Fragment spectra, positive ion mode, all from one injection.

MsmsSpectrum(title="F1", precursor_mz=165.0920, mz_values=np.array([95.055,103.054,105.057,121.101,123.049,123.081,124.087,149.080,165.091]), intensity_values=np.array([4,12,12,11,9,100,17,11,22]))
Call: Losses from the precursor: C2H2O to 123.081, CO2 to 121.101. Ion C10H13O2+, likely [M+H]+ of C10H12O2; structure open. RT = 170 s.
Chance of each structure for C10H12O2 [M+H]+: (5-ethenylcyclohexa-1,3-dien-1-yl) acetate, C=CC1C=CC=C(OC(C)=O)C1, p=0.08 | [(3E,5Z)-octa-1,3,5,7-tetraen-4-yl] acetate, C=CC=CC(=CC=C)OC(C)=O, p=0.04 | 1-(3-hydroxy-2,6-dimethylphenyl)ethanone, CC(=O)c1c(C)ccc(O)c1C, p=0.03 | other, p=0.85

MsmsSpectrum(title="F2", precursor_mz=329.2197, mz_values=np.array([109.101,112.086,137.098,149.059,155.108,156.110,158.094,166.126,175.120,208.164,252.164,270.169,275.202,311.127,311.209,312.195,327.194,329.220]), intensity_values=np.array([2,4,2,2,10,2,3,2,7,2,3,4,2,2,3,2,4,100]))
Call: Losses from the precursor: NH3 to 312.195, H2O to 311.209. Tentative composition C15H29N4O4+. Class: Carboxylic acids and derivatives. RT = 171 s.
Chance of each structure for C15H28N4O4 [M+H]+: CC(=O)CCCCCCC(=O)NC(CCCN=C(N)N)C(=O)O, p=0.13 | other, p=0.87

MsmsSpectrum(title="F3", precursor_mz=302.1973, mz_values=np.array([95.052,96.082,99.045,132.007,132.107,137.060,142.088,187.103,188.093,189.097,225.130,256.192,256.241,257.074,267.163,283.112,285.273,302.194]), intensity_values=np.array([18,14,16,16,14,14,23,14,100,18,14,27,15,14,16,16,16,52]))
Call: Losses from the precursor: H2O + NH3 to 267.163, CH2O2 to 256.192. Tentative composition C15H28NO5+. This scan alone may not settle the call. RT = 177 s

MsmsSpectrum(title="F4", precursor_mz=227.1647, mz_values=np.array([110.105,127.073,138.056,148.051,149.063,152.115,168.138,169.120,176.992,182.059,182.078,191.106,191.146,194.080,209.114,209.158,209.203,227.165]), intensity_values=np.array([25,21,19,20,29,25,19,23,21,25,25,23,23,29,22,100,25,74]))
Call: The ion is C13H23O3+. This scan alone may not settle the call. Much of the strong signal is not assigned to this ion. RT = 171 s

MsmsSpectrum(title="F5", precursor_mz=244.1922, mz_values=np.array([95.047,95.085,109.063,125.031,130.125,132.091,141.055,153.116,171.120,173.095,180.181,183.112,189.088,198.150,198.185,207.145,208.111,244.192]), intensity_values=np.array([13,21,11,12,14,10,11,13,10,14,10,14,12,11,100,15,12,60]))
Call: Losses from the precursor: C2H6O to 198.150. Tentative composition C13H26NO3+. RT = 183 s

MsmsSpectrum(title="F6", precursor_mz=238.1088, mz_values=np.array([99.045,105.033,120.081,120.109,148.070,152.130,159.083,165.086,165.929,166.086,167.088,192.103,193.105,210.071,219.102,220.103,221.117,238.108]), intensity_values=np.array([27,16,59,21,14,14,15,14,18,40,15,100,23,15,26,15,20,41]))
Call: Losses from the precursor: CH2O2 to 192.103. Tentatively N-lactoyl-phenylalanine, CC(O)C(=O)NC(Cc1ccccc1)C(=O)O or a related isomer (C12H15NO4, [M+H]+). RT = 168 s

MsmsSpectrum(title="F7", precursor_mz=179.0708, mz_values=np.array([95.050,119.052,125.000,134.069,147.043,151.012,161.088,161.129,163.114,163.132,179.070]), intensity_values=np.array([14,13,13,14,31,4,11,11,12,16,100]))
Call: Ion C10H11O3+, likely [M+H]+ of C10H10O3; structure open. RT = 183 s

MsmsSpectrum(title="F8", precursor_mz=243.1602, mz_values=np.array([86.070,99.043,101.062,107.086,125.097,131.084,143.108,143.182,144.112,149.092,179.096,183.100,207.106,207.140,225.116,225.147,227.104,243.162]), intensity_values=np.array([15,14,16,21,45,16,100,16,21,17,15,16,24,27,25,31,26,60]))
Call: Losses from the precursor: 2 H2O to 207.140. The ion is C13H23O4+. This scan alone may not settle the call. RT = 172 s

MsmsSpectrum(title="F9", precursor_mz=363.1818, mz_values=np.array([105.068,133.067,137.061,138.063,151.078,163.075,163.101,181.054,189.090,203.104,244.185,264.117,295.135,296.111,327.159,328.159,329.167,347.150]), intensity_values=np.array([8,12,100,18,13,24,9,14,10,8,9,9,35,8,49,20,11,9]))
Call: Losses from the precursor: 2 H2O to 327.159. Tentatively Secoisolariciresinol, COc1cc(CC(CO)C(CO)Cc2ccc(O)c(OC)c2)ccc1O or a related isomer (C20H26O6, [M+H]+). RT = 180 s.
Chance of each structure for C20H26O6 [M+H]+: Secoisolariciresinol, COc1cc(CC(CO)C(CO)Cc2ccc(O)c(OC)c2)ccc1O, p=0.24 | Tetrahydrodehydrodiconiferyl alcohol, COc1cc(CC(CO)c2cc(CCCO)cc(OC)c2O)ccc1O, p=0.14 | COc1cc(CC(CO)C(CO)Cc2ccc(O)c(CO)c2)ccc1O, p=0.08 | other, p=0.54

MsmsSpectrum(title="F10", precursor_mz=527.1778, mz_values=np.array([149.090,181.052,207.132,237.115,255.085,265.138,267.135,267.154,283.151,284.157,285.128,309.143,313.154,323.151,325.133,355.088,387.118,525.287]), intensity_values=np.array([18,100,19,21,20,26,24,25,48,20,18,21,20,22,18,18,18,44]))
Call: Tentative composition C24H31O13+. This scan alone may not settle the call. Much of the strong signal is not assigned to this ion. RT = 169 s

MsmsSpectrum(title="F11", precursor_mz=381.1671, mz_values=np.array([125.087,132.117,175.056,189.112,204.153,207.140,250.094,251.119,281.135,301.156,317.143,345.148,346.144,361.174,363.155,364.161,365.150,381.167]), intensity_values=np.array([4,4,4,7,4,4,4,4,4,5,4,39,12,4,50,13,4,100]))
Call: Losses from the precursor: H2O to 363.155, 2 H2O to 345.148. No confident formula. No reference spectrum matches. RT = 169 s

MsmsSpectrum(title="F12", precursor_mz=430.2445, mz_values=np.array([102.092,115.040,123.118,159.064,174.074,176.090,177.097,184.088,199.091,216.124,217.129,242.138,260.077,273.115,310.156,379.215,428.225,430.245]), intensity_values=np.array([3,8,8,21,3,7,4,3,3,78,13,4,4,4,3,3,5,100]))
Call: [M+H]+ of C21H35NO8; best candidate, uncertain: COC(=O)CCC(=O)OCCN1C(C)(C)CC(OC(=O)CCC(=O)OC)CC1(C)C. This scan alone may not settle the call. RT = 178 s.
Chance of each structure for C21H35NO8 [M+H]+: COC(=O)CCC(=O)OCCN1C(C)(C)CC(OC(=O)CCC(=O)OC)CC1(C)C, p=0.59 | other, p=0.41

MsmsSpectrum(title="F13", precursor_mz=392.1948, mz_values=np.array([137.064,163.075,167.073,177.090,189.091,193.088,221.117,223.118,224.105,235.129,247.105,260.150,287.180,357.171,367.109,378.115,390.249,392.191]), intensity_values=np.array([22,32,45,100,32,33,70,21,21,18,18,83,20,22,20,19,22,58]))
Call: Losses from the precursor: C5H8O4 to 260.150. Ion C18H26N5O5+, likely [M+H]+ of C18H25N5O5; structure open. Class: Purine nucleosides. This scan alone may not settle the call. RT = 177 s.
Chance of each structure for C18H25N5O5 [M+H]+: CCCCCC(O)c1cnc2c3ncn(C4OC(CO)C(O)C4O)c3ncn12 (in silico), p=0.16 | CCCCCC(O)C#Cc1nc(N)c2ncn(C3OC(CO)C(O)C3O)c2n1, p=0.09 | other, p=0.75

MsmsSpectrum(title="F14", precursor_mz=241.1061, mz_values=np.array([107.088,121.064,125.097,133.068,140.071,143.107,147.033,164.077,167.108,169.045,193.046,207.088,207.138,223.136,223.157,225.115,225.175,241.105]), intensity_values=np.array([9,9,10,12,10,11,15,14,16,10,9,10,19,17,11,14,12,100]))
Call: Losses from the precursor: C2H2O3 to 167.108. Tentative composition C10H18NaO5+. Another ion of the same compound would help confirm this. RT = 171 s

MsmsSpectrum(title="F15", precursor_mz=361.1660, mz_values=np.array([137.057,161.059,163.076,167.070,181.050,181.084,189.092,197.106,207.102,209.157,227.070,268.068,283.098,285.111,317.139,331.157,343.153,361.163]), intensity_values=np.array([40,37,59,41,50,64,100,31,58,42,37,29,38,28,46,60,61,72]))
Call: Losses from the precursor: CH2O to 331.157. Tentative composition C20H25O6+. RT = 175 s

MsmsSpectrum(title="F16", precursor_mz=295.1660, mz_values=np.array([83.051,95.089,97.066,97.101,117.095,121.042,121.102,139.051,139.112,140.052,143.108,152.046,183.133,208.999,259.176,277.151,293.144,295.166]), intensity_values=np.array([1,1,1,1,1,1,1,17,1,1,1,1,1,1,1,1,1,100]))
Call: Ion C15H23N2O4+, likely [M+H]+ of C15H22N2O4; structure open. RT = 174 s

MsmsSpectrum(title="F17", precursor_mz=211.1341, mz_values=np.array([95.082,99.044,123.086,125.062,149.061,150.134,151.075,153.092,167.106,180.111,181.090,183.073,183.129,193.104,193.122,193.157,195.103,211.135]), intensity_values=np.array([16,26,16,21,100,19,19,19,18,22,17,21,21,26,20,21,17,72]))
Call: The ion is C12H19O3+. This scan alone may not settle the call. RT = 173 s

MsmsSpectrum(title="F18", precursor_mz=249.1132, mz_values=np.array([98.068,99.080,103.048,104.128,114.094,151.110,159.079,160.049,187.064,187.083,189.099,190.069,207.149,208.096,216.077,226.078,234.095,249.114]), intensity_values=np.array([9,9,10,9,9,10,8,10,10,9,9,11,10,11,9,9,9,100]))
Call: Tentative composition C14H17O4+. This scan alone may not settle the call. RT = 175 s

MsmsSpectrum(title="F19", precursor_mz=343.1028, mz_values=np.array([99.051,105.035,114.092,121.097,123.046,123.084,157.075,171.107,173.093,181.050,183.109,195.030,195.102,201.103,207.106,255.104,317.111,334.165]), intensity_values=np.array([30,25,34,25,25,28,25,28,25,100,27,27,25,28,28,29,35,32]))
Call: Losses from the precursor: C6H10O5 to 181.050. Tentative composition C15H19O9+. This scan alone may not settle the call. Much of the strong signal is not assigned to this ion. RT = 169 s

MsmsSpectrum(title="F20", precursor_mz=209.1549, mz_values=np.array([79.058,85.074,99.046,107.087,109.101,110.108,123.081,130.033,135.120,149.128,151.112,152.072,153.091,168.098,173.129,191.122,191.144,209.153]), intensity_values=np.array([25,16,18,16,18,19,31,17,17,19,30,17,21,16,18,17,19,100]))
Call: Losses from the precursor: H2O to 191.144, C4H8 to 153.091. Tentative composition C13H21O2+. RT = 180 s

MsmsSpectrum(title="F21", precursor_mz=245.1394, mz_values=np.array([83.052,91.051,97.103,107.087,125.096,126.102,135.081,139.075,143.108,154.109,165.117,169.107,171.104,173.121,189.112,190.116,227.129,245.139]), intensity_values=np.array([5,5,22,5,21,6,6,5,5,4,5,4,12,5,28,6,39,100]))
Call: Losses from the precursor: H2O to 227.129. The ion is C12H21O5+. RT = 181 s

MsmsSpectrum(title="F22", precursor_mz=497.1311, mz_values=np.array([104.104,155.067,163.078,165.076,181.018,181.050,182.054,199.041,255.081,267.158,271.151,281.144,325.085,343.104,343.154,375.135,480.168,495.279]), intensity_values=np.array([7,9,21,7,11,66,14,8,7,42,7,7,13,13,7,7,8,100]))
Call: Tentative composition C22H25O13+. This scan alone may not settle the call. RT = 178 s

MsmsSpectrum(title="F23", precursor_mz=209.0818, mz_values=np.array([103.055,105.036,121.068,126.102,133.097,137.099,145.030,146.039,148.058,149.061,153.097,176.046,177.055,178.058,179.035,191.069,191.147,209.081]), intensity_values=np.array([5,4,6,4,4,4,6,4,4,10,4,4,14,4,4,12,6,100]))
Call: Losses from the precursor: CH4O to 177.055, C2H4O2 to 149.061. [M+H]+ of C11H12O4; best candidate, uncertain: Sinapaldehyde, COc1cc(C=CC=O)cc(OC)c1O. RT = 185 s

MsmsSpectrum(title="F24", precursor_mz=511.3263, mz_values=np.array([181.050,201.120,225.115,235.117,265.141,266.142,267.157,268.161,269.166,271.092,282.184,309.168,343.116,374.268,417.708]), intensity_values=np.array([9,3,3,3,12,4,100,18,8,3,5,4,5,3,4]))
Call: The ion is C26H48NaO8+. This scan alone may not settle the call. RT = 177 s

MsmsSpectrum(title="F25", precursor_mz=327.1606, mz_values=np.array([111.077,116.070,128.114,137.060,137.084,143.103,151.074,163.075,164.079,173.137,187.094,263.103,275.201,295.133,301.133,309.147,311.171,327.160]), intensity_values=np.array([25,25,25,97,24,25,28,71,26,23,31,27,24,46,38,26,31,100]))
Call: Losses from the precursor: CH4O to 295.133. Tentative composition C20H23O4+. Much of the strong signal is not assigned to this ion. RT = 180 s

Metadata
Sample origin: Homo sapiens
Mass spectrometer: maXis
Preparation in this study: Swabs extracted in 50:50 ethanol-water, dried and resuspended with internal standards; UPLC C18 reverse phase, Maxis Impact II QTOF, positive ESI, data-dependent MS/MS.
Material: skin swab, upper back
Clinical group: healthy
Time: Week 11
Method: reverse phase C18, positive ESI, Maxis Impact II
Dataset: Lululemon clothes study
